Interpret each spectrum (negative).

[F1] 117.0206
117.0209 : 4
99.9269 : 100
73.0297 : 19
Likely inorganic or metal-containing ion. This scan alone may not settle the call. Confidence 0.78. The spectrum may be mixed. RT = 15 s Energy setting: 53.

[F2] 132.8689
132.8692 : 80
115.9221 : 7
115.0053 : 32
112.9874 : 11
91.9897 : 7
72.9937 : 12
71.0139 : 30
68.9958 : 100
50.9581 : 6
No confident formula. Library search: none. The spectrum may be mixed. RT = 35 s Energy setting: 53.

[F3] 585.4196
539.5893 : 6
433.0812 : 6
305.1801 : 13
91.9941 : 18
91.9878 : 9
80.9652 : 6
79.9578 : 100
Ranked ion formulas (unconfirmed): C33H61O6S- 0.08. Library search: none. RT = 42 s Energy setting: 53.

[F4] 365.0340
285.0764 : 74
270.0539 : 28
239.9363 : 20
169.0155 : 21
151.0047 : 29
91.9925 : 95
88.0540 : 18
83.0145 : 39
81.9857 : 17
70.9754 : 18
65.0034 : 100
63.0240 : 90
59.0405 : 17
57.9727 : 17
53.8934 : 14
Precursor loses SO3 to 285.0764. Small ions: 63.0240 C5H3-. No confident formula. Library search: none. RT = 48 s Energy setting: 53.

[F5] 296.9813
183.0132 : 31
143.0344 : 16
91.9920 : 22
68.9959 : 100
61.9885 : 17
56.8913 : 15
Tentative composition C5H4F6NaO6-. This ion alone may not settle the call. Confidence 0.90. RT = 22 s Energy setting: 53.

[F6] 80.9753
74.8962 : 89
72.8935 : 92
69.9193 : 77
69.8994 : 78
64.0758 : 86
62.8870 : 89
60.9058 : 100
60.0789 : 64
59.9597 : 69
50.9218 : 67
Likely inorganic or metal-containing ion. Confidence 0.65. RT = 12 s Energy setting: 53.

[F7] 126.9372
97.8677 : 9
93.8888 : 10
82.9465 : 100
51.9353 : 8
Likely inorganic or metal-containing ion. Confidence 0.65. RT = 11 s Energy setting: 53.

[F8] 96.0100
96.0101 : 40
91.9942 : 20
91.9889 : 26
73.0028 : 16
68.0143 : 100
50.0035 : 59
Precursor loses CO to 68.0143, CH2O2 to 50.0035. Small ions: 68.0143 C3H2NO-. No confident formula. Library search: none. RT = 25 s Energy setting: 53.

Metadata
Sample origin: Mus musculus
MS platform: Thermo Q Exactive Orbitrap
Preparation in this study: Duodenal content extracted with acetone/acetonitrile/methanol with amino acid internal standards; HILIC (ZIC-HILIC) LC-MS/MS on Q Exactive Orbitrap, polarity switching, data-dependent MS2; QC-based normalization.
Sample metadata: time: 4 h after injection; treatment: vehicle (saline); material: duodenum intestinal content; chromatography: HILIC; Merck SeQuant ZIC-HILIC (150 x 2.1 mm, 5 µm); sample source: Intestinal content
Data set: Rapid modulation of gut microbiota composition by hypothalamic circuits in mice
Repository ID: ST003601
